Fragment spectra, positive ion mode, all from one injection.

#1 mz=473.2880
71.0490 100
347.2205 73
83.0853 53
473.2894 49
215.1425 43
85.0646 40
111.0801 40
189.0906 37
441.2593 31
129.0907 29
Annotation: Best ion formula, uncertain: C28H41O6+. (p = 0.76). Elutes at 5.4 min.
Fragment ions: 71.0490 C4H7O+; 83.0853 C6H11+; 85.0646 C5H9O+; 111.0801 C7H11O+; 129.0907 C7H13O2+; 189.0906 C12H13O2+; 215.1425 C15H19O+; 347.2205 C21H31O4+; 473.2894 C28H41O6+ (precursor)

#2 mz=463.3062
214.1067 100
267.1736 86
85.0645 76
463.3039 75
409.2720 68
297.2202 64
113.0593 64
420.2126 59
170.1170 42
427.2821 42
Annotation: Likely formula C27H42O6 ([M+H]+, ion C27H43O6+). (p = 0.84). Elutes at 5.7 min.
Fragment ions: 85.0645 C5H9O+; 113.0593 C6H9O2+; 297.2202 C21H29O+; 409.2720 C27H37O3+; 427.2821 C27H39O4+; 463.3039 C27H43O6+ (precursor)

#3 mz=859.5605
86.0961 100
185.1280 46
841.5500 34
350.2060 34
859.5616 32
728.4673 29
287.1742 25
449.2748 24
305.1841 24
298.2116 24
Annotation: Losses from the precursor: H2O to 841.5500. Low-mass fragments fit 86.0961 C5H12N+. Often a marker: 86.0961 (leucine or isoleucine immonium); isomers are possible. Formula: undetermined. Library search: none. Elutes at 5.7 min.

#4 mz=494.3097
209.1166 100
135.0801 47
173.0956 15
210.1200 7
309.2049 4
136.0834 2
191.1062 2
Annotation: [M+NH4]+ of C27H40O7, probably CCCCOCCOCC(O)COc1ccc(C(C)(C)c2ccc(OCC(O)CO)cc2)cc1. Class: Benzene and substituted derivatives. (p = 0.78). Elutes at 5.7 min.
Structure candidates for C27H40O7 [M+NH4]+, most likely first: CCCCOCCOCC(O)COc1ccc(C(C)(C)c2ccc(OCC(O)CO)cc2)cc1, p=0.78; none of these, p=0.22
Fragment ions: 135.0801 C9H11O+; 173.0956 C12H13O+; 209.1166 C12H17O3+ from *C(C)(C)c1ccc(OCC(O)CO)cc1

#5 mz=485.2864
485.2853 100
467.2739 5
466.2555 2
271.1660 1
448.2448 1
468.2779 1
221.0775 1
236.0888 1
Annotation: Likely formula C27H42O6 ([M+Na]+, ion C27H42NaO6+). A better scan would help confirm this. (p = 0.89). Elutes at 5.6 min.
Fragment ions: 221.0775 C10H14NaO4+; 271.1660 C16H24NaO2+; 467.2739 C27H40NaO5+; 485.2853 C27H42NaO6+ (precursor)

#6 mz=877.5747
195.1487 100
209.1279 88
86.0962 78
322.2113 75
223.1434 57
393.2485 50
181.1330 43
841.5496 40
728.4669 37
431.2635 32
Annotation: Low-mass fragments fit 86.0962 C5H12N+. Often a marker: 86.0962 (leucine or isoleucine immonium); isomers are possible. Formula: undetermined. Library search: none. Elutes at 5.7 min.

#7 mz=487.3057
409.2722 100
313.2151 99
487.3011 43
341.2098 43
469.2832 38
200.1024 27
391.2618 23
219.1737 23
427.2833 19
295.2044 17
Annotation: Best ion formula, uncertain: C29H43O6+. A better scan would help confirm this. (p = 0.67). Elutes at 5.3 min.
Fragment ions: 219.1737 C15H23O+; 295.2044 C21H27O+; 313.2151 C21H29O2+; 341.2098 C22H29O3+; 391.2618 C27H35O2+; 409.2722 C27H37O3+; 427.2833 C27H39O4+; 487.3011 C29H43O6+ (precursor)

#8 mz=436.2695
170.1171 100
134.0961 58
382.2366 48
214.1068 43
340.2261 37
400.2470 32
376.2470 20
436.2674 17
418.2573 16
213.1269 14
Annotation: Likely formula C24H37NO6 ([M+H]+, ion C24H38NO6+). (p = 0.76). Elutes at 5.6 min.
Fragment ions: 134.0961 C9H12N+; 170.1171 C9H16NO2+; 213.1269 C15H17O+; 214.1068 C10H16NO4+; 340.2261 C22H30NO2+; 376.2470 C22H34NO4+; 382.2366 C24H32NO3+; 400.2470 C24H34NO4+; 418.2573 C24H36NO5+; 436.2674 C24H38NO6+ (precursor)

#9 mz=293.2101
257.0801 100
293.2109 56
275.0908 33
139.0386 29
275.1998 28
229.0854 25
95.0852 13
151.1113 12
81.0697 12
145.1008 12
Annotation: The ion is C18H29O3+. Elutes at 5.3 min.

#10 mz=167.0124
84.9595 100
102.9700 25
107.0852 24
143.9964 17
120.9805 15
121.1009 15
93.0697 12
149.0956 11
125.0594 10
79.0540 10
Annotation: Reads as calcium adduct ion (CaC5H7N2O2+). (p = 0.54). Elutes at 5.4 min.

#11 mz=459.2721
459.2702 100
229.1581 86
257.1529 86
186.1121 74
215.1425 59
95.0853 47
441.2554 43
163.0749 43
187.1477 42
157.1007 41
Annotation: Best ion formula, uncertain: C27H39O6+. A better scan would help confirm this. (p = 0.89). Elutes at 5.5 min.
Fragment ions: 95.0853 C7H11+; 157.1007 C12H13+; 163.0749 C10H11O2+; 187.1477 C14H19+; 215.1425 C15H19O+; 229.1581 C16H21O+; 257.1529 C17H21O2+; 459.2702 C27H39O6+ (precursor)

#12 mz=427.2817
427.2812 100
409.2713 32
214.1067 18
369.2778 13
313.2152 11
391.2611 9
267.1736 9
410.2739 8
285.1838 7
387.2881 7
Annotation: The ion is C27H39O4+. A better scan would help confirm this. (p = 0.98). Elutes at 5.4 min.
Fragment ions: 267.1736 C19H23O+; 285.1838 C19H25O2+; 313.2152 C21H29O2+; 369.2778 C25H37O2+; 391.2611 C27H35O2+; 409.2713 C27H37O3+; 427.2812 C27H39O4+ (precursor)

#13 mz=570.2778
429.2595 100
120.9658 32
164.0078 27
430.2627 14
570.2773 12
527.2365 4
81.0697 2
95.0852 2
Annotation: [M+Na]+ of C26H46NO9P, probably AKML D, CC1CCCC=CCCCCCCCCC(O)C(O)C2OC2C(OP(=O)(O)OCCN)CC=CC(=O)O1. (p = 0.73). Elutes at 5.5 min.
Structure candidates for C26H46NO9P [M+Na]+, most likely first: AKML D, CC1CCCC=CCCCCCCCCC(O)C(O)C2OC2C(OP(=O)(O)OCCN)CC=CC(=O)O1, p=0.73; none of these, p=0.27
Fragment ions: 164.0078 C2H8NNaO4P+; 429.2595 C24H38NaO5+; 527.2365 C24H41NaO9P+; 570.2773 C26H46NNaO9P+ (precursor)

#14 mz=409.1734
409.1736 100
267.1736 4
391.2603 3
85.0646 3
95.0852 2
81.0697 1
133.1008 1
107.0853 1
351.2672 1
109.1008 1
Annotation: Best ion formula, uncertain: C21H26N2NaO5+. Another ion of the same compound would help confirm this. (p = 0.58). Elutes at 5.7 min.
Fragment ions: 81.0697 C6H9+; 85.0646 C5H9O+; 95.0852 C7H11+; 107.0853 C8H11+; 109.1008 C8H13+; 133.1008 C10H13+; 267.1736 C19H23O+; 409.1736 C21H26N2NaO5+ (precursor)

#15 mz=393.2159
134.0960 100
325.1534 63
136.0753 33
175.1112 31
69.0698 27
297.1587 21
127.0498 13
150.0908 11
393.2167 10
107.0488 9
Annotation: [M+H]+ of C24H28N2O3; probably Alternarizine A, CC(C)=CCOc1ccc(CC2NC(=O)C(Cc3ccccc3)N(C)C2=O)cc1 or a near isomer. (p = 0.72). Elutes at 5.5 min.
Structure candidates for C24H28N2O3 [M+H]+, most likely first: Alternarizine A, CC(C)=CCOc1ccc(CC2NC(=O)C(Cc3ccccc3)N(C)C2=O)cc1, p=0.72; none of these, p=0.28
Fragment ions: 69.0698 C5H9+; 107.0488 C7H7O+; 127.0498 C5H7N2O2+; 134.0960 C9H12N+; 136.0753 C8H10NO+; 150.0908 C9H12NO+; 175.1112 C12H15O+; 297.1587 C18H21N2O2+; 325.1534 C19H21N2O3+; 393.2167 C24H29N2O3+ (precursor)

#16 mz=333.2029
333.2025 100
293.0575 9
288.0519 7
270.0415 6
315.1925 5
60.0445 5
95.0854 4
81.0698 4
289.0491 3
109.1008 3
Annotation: Likely formula C18H30O4 ([M+Na]+, ion C18H30NaO4+). (p = 0.84). Elutes at 5.4 min.
Fragment ions: 81.0698 C6H9+; 95.0854 C7H11+; 109.1008 C8H13+; 315.1925 C18H28NaO3+; 333.2025 C18H30NaO4+ (precursor)

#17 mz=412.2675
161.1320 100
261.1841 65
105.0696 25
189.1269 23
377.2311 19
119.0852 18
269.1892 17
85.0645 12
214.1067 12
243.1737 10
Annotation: Best ion formula, uncertain: C22H38NO6+. A better scan would help confirm this. (p = 0.87). Elutes at 5.6 min.
Fragment ions: 85.0645 C5H9O+; 105.0696 C8H9+; 119.0852 C9H11+; 161.1320 C12H17+; 189.1269 C13H17O+; 214.1067 C10H16NO4+; 261.1841 C17H25O2+; 269.1892 C19H25O+; 377.2311 C22H33O5+

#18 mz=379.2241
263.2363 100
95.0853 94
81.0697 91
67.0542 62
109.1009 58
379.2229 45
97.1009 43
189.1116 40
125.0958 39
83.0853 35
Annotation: Best ion formula, uncertain: C25H31O3+. A better scan would help confirm this. (p = 0.80). Elutes at 5.4 min.
Structure candidates for C25H32O4 [M+H-H2O]+, most likely first: Melengestrol acetate, C=C1CC2C3C=C(C)C4=CC(=O)CCC4(C)C3CCC2(C)C1(OC(C)=O)C(C)=O, p=0.19; none of these, p=0.81
Fragment ions: 67.0542 C5H7+; 81.0697 C6H9+; 83.0853 C6H11+; 95.0853 C7H11+; 97.1009 C7H13+; 109.1009 C8H13+; 125.0958 C8H13O+; 379.2229 C25H31O3+ (precursor)

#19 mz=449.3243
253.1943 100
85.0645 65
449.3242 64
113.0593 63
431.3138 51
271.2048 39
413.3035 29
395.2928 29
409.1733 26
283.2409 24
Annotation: Best ion formula, uncertain: C27H45O5+. (p = 0.59). Elutes at 5.7 min.
Fragment ions: 85.0645 C5H9O+; 113.0593 C6H9O2+; 271.2048 C19H27O+; 283.2409 C21H31+; 395.2928 C27H39O2+; 413.3035 C27H41O3+; 431.3138 C27H43O4+; 449.3242 C27H45O5+ (precursor)

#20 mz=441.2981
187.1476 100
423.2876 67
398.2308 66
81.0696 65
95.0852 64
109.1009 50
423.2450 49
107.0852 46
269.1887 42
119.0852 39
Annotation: Best ion formula, uncertain: C28H41O4+. (p = 0.69). Elutes at 5.7 min.
Fragment ions: 81.0696 C6H9+; 95.0852 C7H11+; 107.0852 C8H11+; 109.1009 C8H13+; 119.0852 C9H11+; 187.1476 C14H19+; 269.1887 C19H25O+; 423.2876 C28H39O3+

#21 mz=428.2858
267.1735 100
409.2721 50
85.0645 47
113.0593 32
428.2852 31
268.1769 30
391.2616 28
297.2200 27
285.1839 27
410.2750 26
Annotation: The ion is C27H39O4+. What was isolated is the M+1 isotope of that ion. (p = 0.93). Elutes at 5.6 min.

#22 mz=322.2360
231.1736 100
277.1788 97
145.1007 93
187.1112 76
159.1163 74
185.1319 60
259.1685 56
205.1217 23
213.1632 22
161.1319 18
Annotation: Best ion formula, uncertain: C19H32NO3+. (p = 0.81). Elutes at 5.6 min.
Fragment ions: 145.1007 C11H13+; 159.1163 C12H15+; 161.1319 C12H17+; 205.1217 C13H17O2+; 213.1632 C16H21+; 231.1736 C16H23O+; 259.1685 C17H23O2+; 277.1788 C17H25O3+

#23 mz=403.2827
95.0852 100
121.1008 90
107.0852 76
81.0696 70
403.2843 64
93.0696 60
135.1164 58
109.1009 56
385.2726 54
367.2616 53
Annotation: Tentatively terpestacin, CC1=CCC2(C)C(=O)C(O)=C(C(C)CO)C2CC=C(C)C(O)CCC(C)=CCC1 (C25H38O4, [M+H]+). (p = 0.51). Elutes at 5.7 min.
Structure candidates for C25H38O4 [M+H]+, most likely first: terpestacin, CC1=CCC2(C)C(=O)C(O)=C(C(C)CO)C2CC=C(C)C(O)CCC(C)=CCC1, p=0.51; none of these, p=0.49
Fragment ions: 81.0696 C6H9+; 93.0696 C7H9+; 95.0852 C7H11+; 107.0852 C8H11+; 109.1009 C8H13+; 135.1164 C10H15+; 367.2616 C25H35O2+; 385.2726 C25H37O3+; 403.2843 C25H39O4+ (precursor)

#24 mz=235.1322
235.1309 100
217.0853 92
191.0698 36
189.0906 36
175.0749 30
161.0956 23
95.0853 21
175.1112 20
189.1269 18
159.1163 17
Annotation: The ion is C14H19O3+. Class: Pyrans. (p = 0.99). Elutes at 5.5 min.
Structure candidates for C14H18O3 [M+H]+, most likely first: Phomenin B, CC=C(C)C=C(C)c1cc(OC)c(C)c(=O)o1, p=0.10; CC=C(C)C=C(C)c1oc(=O)cc(OC)c1C, p=0.07; none of these, p=0.83
Fragment ions: 95.0853 C7H11+; 159.1163 C12H15+; 161.0956 C11H13O+; 175.0749 C11H11O2+; 175.1112 C12H15O+; 189.0906 C12H13O2+; 189.1269 C13H17O+; 191.0698 C11H11O3+; 235.1309 C14H19O3+ (precursor)

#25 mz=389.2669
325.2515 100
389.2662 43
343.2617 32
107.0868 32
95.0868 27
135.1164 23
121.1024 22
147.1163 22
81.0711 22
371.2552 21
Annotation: Losses from the precursor: CH2O2 to 343.2617, CH2O2 + H2O to 325.2515. Low-mass fragments fit 147.1163 C11H15+, 135.1164 C10H15+. Formula: undetermined. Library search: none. Elutes at 5.7 min.

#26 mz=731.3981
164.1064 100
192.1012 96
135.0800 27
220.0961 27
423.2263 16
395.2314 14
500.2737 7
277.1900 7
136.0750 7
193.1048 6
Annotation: Low-mass fragments fit 164.1064 C10H14NO+, 136.0750 C8H10NO+, 135.0800 C9H11O+. Formula: undetermined. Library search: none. Elutes at 5.7 min.

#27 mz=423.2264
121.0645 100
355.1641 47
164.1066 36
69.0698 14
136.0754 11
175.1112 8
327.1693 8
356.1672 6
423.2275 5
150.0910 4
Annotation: [M+H]+ of C25H30N2O4; probably Alternarizine B, COc1ccc(CC2C(=O)NC(Cc3ccc(OCC=C(C)C)cc3)C(=O)N2C)cc1 or a near isomer. (p = 0.74). Elutes at 5.4 min.
Structure candidates for C25H30N2O4 [M+H]+, most likely first: Alternarizine B, COc1ccc(CC2C(=O)NC(Cc3ccc(OCC=C(C)C)cc3)C(=O)N2C)cc1, p=0.74; none of these, p=0.26
Fragment ions: 69.0698 C5H9+; 121.0645 C8H9O+; 136.0754 C8H10NO+; 150.0910 C9H12NO+; 164.1066 C10H14NO+; 175.1112 C12H15O+; 327.1693 C19H23N2O3+; 355.1641 C20H23N2O4+; 423.2275 C25H31N2O4+ (precursor)

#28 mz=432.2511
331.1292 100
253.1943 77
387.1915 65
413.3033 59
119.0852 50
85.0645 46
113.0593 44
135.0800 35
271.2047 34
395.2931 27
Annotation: Low-mass fragments fit 135.0800 C9H11O+, 119.0852 C9H11+, 113.0593 C6H9O2+, 85.0645 C5H9O+. Formula: undetermined. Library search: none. Elutes at 5.7 min.

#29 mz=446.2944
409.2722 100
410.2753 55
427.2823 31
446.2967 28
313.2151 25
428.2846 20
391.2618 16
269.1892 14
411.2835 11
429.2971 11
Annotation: Losses from the precursor: H2O to 428.2846. Formula: undetermined. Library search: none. Elutes at 5.4 min.

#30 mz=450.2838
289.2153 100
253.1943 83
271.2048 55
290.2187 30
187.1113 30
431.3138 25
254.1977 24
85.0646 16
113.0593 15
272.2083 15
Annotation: Likely formula C25H36O6 ([M+NH4]+, ion C25H40NO6+). (p = 0.78). Elutes at 5.4 min.
Fragment ions: 85.0646 C5H9O+; 113.0593 C6H9O2+; 187.1113 C13H15O+; 253.1943 C19H25+; 271.2048 C19H27O+; 289.2153 C19H29O2+

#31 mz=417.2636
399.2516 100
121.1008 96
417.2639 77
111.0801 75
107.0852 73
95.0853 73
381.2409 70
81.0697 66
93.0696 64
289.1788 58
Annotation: Best ion formula, uncertain: C25H37O5+. A better scan would help confirm this. (p = 0.87). Elutes at 5.4 min.
Fragment ions: 81.0697 C6H9+; 93.0696 C7H9+; 95.0853 C7H11+; 107.0852 C8H11+; 111.0801 C7H11O+; 289.1788 C18H25O3+; 381.2409 C25H33O3+; 399.2516 C25H35O4+; 417.2639 C25H37O5+ (precursor)

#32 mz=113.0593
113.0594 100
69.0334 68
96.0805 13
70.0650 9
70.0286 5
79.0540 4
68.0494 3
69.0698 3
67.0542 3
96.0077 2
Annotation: Low-mass fragments fit 79.0540 C6H7+, 70.0286 C3H4NO+, 69.0334 C4H5O+. Formula: undetermined. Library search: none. Elutes at 5.4 min.

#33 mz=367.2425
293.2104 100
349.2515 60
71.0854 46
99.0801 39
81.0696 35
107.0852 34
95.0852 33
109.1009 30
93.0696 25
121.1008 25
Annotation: Low-mass fragments fit 109.1009 C8H13+, 107.0852 C8H11+, 99.0801 C6H11O+, 95.0852 C7H11+, 93.0696 C7H9+, 81.0696 C6H9+, 71.0854 C5H11+. Formula: undetermined. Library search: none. Elutes at 5.6 min.

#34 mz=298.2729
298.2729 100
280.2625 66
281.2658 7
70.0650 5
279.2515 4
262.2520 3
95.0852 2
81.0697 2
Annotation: A weak lead: SPB 18:2;O2, C18H35NO2, [M+H]+. (p = 0.63). Elutes at 5.3 min.
Fragment ions: 70.0650 C4H8N+; 262.2520 C18H32N+; 280.2625 C18H34NO+; 298.2729 C18H36NO2+ (precursor)

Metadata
Sample origin: Alternaria
Mass spectrometer: Q Exactive
Extract: ethyl acetate
Method: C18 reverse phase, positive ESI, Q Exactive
Time: 3 weeks
Material: fungal culture extract
Study: Chemical and Genetic Fungal Diversity
